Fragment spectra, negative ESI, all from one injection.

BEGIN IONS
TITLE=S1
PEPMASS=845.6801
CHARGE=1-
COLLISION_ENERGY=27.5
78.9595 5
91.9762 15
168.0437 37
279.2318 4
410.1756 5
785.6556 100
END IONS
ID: C47H94N2O8P-; most likely C46H93N2O6P as [M+HCOO]-. No structure assigned. Confidence 0.90. It comes off at 15.7 min.

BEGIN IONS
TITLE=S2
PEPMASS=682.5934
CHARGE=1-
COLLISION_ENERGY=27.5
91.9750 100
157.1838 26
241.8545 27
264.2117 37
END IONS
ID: The ion is C42H81ClNO3-. This ion alone may not settle the call. Much of the strong signal is not assigned to this ion. It comes off at 16.5 min.

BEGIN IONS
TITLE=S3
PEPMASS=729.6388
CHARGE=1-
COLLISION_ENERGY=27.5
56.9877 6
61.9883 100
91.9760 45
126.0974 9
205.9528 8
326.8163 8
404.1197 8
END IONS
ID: Ranked ion formulas (unconfirmed): C42H85N2O7-, score 0.09. It comes off at 17.4 min.

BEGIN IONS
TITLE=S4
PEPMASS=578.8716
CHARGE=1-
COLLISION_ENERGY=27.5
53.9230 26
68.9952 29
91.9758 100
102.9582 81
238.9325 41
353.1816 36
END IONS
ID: Likely inorganic or metal-containing ion. Confidence 0.65. It comes off at 18.6 min.

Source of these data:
MS platform: Thermo Q Exactive Orbitrap
Study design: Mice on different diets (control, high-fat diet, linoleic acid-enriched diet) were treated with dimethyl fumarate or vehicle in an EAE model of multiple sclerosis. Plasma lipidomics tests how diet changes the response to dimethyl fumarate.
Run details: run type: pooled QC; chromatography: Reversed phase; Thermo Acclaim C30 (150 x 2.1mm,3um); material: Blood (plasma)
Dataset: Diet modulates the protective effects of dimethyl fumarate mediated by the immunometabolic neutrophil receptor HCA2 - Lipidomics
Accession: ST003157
